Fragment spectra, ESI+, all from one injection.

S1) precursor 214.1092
(59.061 23) [C2H7N2+]
(63.054 8)
(70.065 11) [C4H8N+]
(72.045 8)
(81.045 12) [C4H5N2+]
(81.070 12) [C6H9+]
(83.061 9) [C4H7N2+]
(85.076 8)
(95.061 8) [C5H7N2+]
(97.076 11) [C5H9N2+]
(109.076 8) [C6H9N2+]
(110.071 12) [C5H8N3+]
(120.056 8) [C6H6N3+]
(122.071 35) [C6H8N3+]
(124.087 8)
(132.056 41) [C7H6N3+]
(133.064 8)
(134.072 15) [C7H8N3+]
(146.071 10) [C8H8N3+]
(149.083 12) [C7H9N4+]
(149.970 79)
(151.965 15)
(161.082 8) [C8H9N4+]
(167.980 22)
(172.986 100)
(173.082 45) [C9H9N4+]
(174.077 18) [C8H8N5+]
(174.091 13) [C9H10N4+•]
(174.982 35)
(175.098 20) [C9H11N4+]
(176.106 9)
(187.098 13) [C10H11N4+]
(188.093 17) [C9H10N5+]
(190.996 16)
(192.019 22)
(214.109 44) [precursor]
-> Ion formula probably C11H12N5+. The call may need more than this one scan. Estimated probability 0.81. Eluted at 7.8 min.

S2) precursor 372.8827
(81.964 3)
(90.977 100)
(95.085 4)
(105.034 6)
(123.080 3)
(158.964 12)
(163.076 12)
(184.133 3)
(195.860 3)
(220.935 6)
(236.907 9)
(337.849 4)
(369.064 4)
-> Reads as inorganic or metal-containing ion. Estimated probability 0.80. Eluted at 5.0 min.

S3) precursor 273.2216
(57.070 16) [C4H9+]
(66.054 11)
(77.109 12)
(78.881 14)
(81.070 16) [C6H9+]
(85.065 100) [C5H9O+]
(85.101 17) [C6H13+]
(88.076 19)
(89.045 13)
(90.977 80)
(92.893 13)
(95.086 17) [C7H11+]
(102.091 14)
(133.101 14) [C10H13+]
(135.117 18) [C10H15+]
(138.922 14)
(139.019 13)
(157.102 16) [C12H13+]
(199.148 35) [C15H19+]
(209.107 14)
(215.179 27) [C16H23+]
(215.237 15)
(240.865 14)
(255.211 64) [C19H27+]
(256.264 15)
(273.221 33) [precursor]
-> C19H29O+; most likely C19H28O as [M+H]+. No structure assigned. Estimated probability 0.71. Eluted at 5.8 min.

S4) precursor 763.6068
(59.050 100) [C3H7O+]
(73.029 10) [C3H5O2+]
(85.102 7) [C6H13+]
(87.044 22) [C4H7O2+]
(87.081 9) [C5H11O+]
(89.060 78)
(91.892 11)
(100.867 7)
(101.060 15) [C5H9O2+]
(103.076 38) [C5H11O2+]
(117.075 7)
(129.011 8)
(133.086 22)
(136.966 8)
(138.862 7)
(147.102 12) [C7H15O3+]
(177.113 14)
(184.074 10) [C9H12O4+•]
(205.144 11) [C10H21O4+]
(254.716 9)
(292.828 8)
(384.222 8)
(393.298 73) [C22H42NaO4+]
(394.302 13)
(398.119 9)
(420.740 9)
(457.837 9)
-> Ion formula probably C44H84NaO8+. Another ion of the same compound would help confirm this. Estimated probability 0.74. Eluted at 7.4 min.

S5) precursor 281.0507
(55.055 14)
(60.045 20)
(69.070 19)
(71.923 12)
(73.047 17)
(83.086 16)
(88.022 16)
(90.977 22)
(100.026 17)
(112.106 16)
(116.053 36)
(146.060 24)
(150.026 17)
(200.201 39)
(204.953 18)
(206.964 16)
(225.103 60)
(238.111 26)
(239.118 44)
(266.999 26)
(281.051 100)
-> Fragments with one fitting formula: 69.070 C5H9+, 60.045 C2H6NO+, 55.055 C4H7+. Formula: undetermined. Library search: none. Eluted at 6.3 min.

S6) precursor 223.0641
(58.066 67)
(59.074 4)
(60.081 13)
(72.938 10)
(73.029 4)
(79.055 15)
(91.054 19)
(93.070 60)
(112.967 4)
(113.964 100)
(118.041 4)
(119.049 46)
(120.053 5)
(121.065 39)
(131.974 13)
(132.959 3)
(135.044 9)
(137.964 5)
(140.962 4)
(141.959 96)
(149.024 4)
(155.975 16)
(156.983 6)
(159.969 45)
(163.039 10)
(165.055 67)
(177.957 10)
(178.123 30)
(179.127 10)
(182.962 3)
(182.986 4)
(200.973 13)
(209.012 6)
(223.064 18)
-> Fragments with one fitting formula: 121.065 C8H9O+, 93.070 C7H9+, 91.054 C7H7+, 79.055 C6H7+, 58.066 C3H8N+. Commonly read as 91.054 (benzyl or tropylium), though other structures fit. Formula: undetermined. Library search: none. Eluted at 4.9 min.

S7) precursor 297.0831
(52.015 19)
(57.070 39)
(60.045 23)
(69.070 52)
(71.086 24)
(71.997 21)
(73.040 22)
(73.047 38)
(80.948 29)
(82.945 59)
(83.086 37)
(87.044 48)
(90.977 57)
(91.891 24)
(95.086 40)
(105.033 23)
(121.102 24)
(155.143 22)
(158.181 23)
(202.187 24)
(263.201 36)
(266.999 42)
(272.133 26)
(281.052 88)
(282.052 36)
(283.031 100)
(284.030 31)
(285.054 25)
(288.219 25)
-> Fragments with one fitting formula: 95.086 C7H11+, 87.044 C4H7O2+, 83.086 C6H11+, 73.040 C2H5N2O+, 71.086 C5H11+, 69.070 C5H9+, 60.045 C2H6NO+, 57.070 C4H9+. Formula: undetermined. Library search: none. Eluted at 4.9 min.

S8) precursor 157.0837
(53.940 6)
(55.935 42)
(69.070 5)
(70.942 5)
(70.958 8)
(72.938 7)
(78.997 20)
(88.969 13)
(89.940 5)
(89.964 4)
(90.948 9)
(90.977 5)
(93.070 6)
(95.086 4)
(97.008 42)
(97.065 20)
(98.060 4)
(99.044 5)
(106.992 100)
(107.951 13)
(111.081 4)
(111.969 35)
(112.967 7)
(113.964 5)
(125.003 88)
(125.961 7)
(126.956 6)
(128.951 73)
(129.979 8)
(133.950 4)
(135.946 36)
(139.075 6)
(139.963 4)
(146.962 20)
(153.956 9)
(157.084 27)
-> Ion formula C6H14NaO3+; adduct and structure open. Another ion of the same compound would help confirm this. Much of the strong signal is not assigned to this ion. Eluted at 0.8 min.

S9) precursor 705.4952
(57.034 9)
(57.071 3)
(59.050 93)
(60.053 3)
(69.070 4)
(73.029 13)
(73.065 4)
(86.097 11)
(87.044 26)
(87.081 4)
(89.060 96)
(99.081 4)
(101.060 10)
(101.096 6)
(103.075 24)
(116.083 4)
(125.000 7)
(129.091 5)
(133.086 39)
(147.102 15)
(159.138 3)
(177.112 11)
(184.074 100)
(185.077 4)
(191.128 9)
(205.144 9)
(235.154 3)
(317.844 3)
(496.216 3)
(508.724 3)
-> Fragments with one fitting formula: 147.102 C7H15O3+, 133.086 C6H13O3+, 103.075 C5H11O2+, 101.096 C6H13O+, 101.060 C5H9O2+, 89.060 C4H9O2+, 87.044 C4H7O2+, 86.097 C5H12N+, 73.029 C3H5O2+, 59.050 C3H7O+, 57.034 C3H5O+. Commonly read as 133.086 (polyethylene glycol unit), 89.060 (polyethylene glycol unit), though other structures fit. Formula: undetermined. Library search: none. Eluted at 6.8 min.

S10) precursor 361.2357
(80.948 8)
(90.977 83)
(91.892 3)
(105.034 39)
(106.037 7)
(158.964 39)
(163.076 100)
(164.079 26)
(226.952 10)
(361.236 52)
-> Ion formula probably C20H34NaO4+. This scan alone may not settle the call. Eluted at 5.4 min.

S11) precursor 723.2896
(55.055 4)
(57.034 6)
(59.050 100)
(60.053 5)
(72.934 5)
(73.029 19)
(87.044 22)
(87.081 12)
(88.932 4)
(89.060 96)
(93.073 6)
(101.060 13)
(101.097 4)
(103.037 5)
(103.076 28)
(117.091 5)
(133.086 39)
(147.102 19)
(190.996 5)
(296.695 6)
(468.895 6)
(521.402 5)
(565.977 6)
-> Fragments with one fitting formula: 147.102 C7H15O3+, 133.086 C6H13O3+, 117.091 C6H13O2+, 103.076 C5H11O2+, 101.060 C5H9O2+, 89.060 C4H9O2+, 87.081 C5H11O+, 87.044 C4H7O2+, 73.029 C3H5O2+, 59.050 C3H7O+, 57.034 C3H5O+. Commonly read as 133.086 (polyethylene glycol unit), 89.060 (polyethylene glycol unit), though other structures fit. Candidate ion formulas, none certain: C35H47O16+ (score 0.22, explains 73%). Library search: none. Eluted at 7.3 min.

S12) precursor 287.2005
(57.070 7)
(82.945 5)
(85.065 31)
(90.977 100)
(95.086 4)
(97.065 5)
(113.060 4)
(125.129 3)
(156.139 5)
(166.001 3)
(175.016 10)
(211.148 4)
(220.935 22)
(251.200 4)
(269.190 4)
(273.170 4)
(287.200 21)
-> Fragments with one fitting formula: 97.065 C6H9O+, 85.065 C5H9O+, 57.070 C4H9+. Formula: undetermined. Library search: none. Eluted at 5.2 min.

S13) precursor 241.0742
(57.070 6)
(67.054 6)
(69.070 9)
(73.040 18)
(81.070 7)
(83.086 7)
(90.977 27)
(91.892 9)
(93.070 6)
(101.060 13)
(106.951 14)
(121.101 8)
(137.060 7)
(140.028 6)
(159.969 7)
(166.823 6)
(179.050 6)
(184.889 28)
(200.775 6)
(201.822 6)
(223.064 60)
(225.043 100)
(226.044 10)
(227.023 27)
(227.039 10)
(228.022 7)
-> Mass differences fit H2O to 223.064. Fragments with one fitting formula: 121.101 C9H13+, 101.060 C5H9O2+, 93.070 C7H9+, 83.086 C6H11+, 81.070 C6H9+, 73.040 C2H5N2O+, 69.070 C5H9+, 67.054 C5H7+, 57.070 C4H9+. Formula: undetermined. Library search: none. Eluted at 6.3 min.

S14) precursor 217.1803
(67.055 5) [C5H7+]
(69.070 5) [C5H9+]
(71.050 4) [C4H7O+]
(80.948 28)
(81.070 5) [C6H9+]
(82.945 9)
(83.049 4) [C5H7O+]
(85.065 5) [C5H9O+]
(90.977 11)
(97.101 4) [C7H13+]
(101.060 5) [C5H9O2+]
(107.086 7) [C8H11+]
(109.101 100) [C8H13+]
(110.105 5)
(111.044 10)
(123.080 5)
(125.096 4)
(127.112 20) [C8H15O+]
(144.077 4)
(145.122 4) [C8H17O2+]
(155.071 20)
(159.081 4)
(173.081 14)
-> C12H25O3+; most likely C12H24O3 as [M+H]+. No structure assigned. Estimated probability 0.86. Eluted at 3.8 min.

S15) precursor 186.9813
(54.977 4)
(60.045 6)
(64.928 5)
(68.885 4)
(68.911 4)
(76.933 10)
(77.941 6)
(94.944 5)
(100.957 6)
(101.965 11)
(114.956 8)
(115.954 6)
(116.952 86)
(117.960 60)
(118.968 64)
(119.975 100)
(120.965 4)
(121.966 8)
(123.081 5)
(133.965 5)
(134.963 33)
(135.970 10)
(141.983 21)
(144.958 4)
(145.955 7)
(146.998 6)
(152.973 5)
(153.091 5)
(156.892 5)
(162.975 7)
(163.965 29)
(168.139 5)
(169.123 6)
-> Reads as inorganic or metal-containing ion. Estimated probability 0.80. Eluted at 6.8 min.

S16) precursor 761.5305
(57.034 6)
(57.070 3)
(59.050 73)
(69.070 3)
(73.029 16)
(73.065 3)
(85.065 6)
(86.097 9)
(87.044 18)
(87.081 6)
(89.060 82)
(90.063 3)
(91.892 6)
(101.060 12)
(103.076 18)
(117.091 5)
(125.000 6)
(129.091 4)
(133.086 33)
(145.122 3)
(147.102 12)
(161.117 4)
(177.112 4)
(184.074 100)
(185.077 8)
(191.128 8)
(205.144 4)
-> Fragments with one fitting formula: 147.102 C7H15O3+, 133.086 C6H13O3+, 117.091 C6H13O2+, 103.076 C5H11O2+, 101.060 C5H9O2+, 89.060 C4H9O2+, 87.081 C5H11O+, 87.044 C4H7O2+, 86.097 C5H12N+, 85.065 C5H9O+, 73.029 C3H5O2+, 59.050 C3H7O+, 57.034 C3H5O+. Commonly read as 133.086 (polyethylene glycol unit), 89.060 (polyethylene glycol unit), though other structures fit. Formula: undetermined. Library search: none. Eluted at 6.9 min.

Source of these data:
MS platform: Q Exactive
Method: C18 positive mode DDA Q Exactive
Run type: blank
Study: Maternal Infant Mouse Antibiotics
Keywords: antibiotics, milk
